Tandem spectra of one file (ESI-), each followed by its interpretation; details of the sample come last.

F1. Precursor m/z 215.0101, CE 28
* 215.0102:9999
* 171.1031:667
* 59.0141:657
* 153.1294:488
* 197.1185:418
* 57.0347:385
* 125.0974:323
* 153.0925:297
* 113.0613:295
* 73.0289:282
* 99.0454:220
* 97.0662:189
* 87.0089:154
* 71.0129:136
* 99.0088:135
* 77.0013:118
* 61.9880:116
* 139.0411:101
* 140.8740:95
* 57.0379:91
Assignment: Small ions: 99.0454 C5H7O2-, 99.0088 C4H3O3-, 87.0089 C3H3O3-, 59.0141 C2H3O2-, 57.0347 C3H5O-. No confident formula. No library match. The spectrum may be mixed. Observed at 885 s.

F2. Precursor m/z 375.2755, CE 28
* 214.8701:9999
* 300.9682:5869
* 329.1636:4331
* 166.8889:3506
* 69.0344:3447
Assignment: Tentative composition C20H39O6-. Some main peaks are unassigned, so the spectrum may be mixed. The spectrum may be mixed. Observed at 886 s.

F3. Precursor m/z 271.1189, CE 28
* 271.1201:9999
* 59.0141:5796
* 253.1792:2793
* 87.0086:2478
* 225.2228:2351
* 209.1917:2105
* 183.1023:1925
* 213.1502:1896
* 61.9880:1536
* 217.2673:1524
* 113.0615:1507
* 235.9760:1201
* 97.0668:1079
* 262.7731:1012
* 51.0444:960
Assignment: The ion is C13H19O6-. The spectrum may be mixed. Observed at 886 s.

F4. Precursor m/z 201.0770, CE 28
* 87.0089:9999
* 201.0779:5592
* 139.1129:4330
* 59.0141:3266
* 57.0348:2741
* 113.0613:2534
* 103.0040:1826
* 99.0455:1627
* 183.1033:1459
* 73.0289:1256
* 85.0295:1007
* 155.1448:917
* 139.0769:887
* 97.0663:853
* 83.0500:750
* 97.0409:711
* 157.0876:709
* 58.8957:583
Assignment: Tentative composition C9H13O5-. (p = 0.85) The spectrum may be mixed. Observed at 890 s.
Peak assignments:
- 57.0348 = C3H5O-
- 59.0141 = C2H3O2-
- 73.0289 = C3H5O2-
- 83.0500 = C5H7O-
- 85.0295 = C4H5O2-
- 87.0089 = C3H3O3-
- 97.0663 = C6H9O-
- 99.0455 = C5H7O2-
- 103.0040 = C3H3O4-
- 113.0613 = C6H9O2-
- 139.0769 = C8H11O2-
- 157.0876 = C8H13O3-
- 201.0779 = C9H13O5- (precursor)

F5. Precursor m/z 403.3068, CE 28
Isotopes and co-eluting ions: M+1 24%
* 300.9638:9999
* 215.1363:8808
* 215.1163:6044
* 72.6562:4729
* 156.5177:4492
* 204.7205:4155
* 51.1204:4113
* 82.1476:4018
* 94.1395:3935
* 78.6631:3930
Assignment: Tentative composition C22H43O6-. Some main peaks are unassigned, so the spectrum may be mixed. Observed at 890 s.

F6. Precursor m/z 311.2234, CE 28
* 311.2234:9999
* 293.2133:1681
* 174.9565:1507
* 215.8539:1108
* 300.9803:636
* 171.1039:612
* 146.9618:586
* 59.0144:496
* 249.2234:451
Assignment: The ion is C18H31O4-. The spectrum may be mixed. Observed at 891 s.

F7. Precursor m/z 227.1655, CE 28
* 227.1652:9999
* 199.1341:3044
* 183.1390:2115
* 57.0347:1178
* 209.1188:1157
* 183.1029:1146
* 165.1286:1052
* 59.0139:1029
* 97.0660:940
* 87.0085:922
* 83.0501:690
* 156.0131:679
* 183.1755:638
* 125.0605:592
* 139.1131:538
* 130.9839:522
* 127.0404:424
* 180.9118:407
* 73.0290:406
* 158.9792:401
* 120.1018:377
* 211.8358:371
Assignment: Tentative composition C13H23O3-. (p = 0.88) The spectrum may be mixed. Observed at 891 s.
Peak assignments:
- 57.0347 = C3H5O-
- 59.0139 = C2H3O2-
- 73.0290 = C3H5O2-
- 83.0501 = C5H7O-
- 87.0085 = C3H3O3-
- 97.0660 = C6H9O-
- 125.0605 = C7H9O2-
- 127.0404 = C6H7O3-
- 139.1131 = C9H15O-
- 165.1286 = C11H17O-
- 183.1029 = C10H15O3-
- 183.1390 = C11H19O2-
- 183.1755 = C12H23O-
- 199.1341 = C11H19O3-
- 227.1652 = C13H23O3- (precursor)

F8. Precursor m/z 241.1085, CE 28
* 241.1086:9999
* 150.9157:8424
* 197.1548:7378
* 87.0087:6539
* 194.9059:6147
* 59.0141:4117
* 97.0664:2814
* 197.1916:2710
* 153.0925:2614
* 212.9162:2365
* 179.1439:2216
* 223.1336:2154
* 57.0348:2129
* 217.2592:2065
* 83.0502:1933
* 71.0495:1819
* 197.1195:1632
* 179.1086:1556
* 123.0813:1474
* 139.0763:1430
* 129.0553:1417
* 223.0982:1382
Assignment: Tentative composition C12H17O5-. The spectrum may be mixed. Observed at 891 s.

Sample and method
Organism: Mus musculus
Acquired on: Thermo Q Exactive HF hybrid Orbitrap
Study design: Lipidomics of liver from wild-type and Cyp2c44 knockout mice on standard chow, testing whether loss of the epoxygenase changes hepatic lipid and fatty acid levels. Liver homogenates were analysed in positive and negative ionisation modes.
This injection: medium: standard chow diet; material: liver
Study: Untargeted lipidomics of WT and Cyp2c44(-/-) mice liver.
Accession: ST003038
